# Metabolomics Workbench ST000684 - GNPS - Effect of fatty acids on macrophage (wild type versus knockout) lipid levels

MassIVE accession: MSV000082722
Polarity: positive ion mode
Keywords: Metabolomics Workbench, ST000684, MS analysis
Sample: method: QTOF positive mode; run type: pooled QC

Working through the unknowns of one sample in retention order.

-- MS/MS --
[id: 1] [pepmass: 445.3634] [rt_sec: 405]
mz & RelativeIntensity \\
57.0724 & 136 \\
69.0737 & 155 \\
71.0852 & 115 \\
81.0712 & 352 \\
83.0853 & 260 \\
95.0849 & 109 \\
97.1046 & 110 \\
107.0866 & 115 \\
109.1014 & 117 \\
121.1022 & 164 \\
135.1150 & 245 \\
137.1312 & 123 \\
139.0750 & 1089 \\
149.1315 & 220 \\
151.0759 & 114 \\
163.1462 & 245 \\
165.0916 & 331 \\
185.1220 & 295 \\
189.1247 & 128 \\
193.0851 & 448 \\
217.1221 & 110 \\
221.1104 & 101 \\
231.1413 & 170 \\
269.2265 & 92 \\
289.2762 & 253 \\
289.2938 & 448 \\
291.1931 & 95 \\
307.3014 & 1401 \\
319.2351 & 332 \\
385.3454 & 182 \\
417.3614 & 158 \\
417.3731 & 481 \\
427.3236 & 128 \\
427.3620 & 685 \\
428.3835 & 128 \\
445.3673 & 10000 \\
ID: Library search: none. No formula scored well. By mass alone: 109.1014 C8H13+, 95.0849 C7H11+, 83.0853 C6H11+, 71.0852 C5H11+.

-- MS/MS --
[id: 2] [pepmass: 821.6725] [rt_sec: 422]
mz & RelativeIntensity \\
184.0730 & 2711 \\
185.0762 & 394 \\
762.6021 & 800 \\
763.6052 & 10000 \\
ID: Tentative composition C45H94N2O8P+. Estimated probability 0.59.
Fragment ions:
184.0730 = C5H15NO4P+
762.6021 = C42H85NO8P+ loss of C3H9N

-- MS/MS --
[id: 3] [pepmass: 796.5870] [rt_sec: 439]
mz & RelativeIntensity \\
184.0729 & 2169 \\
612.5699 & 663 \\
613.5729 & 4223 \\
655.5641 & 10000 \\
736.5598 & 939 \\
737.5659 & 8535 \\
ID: Tentative composition C45H83NO8P+. Class: Glycerophospholipids. Estimated probability 0.87.
Fragment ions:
184.0729 = C5H15NO4P+
612.5699 = C41H74NO2+
613.5729 = C38H77O5+
655.5641 = C43H75O4+
736.5598 = C43H79NO6P+ loss of C2H4O2
737.5659 = C43H80NO6P+•
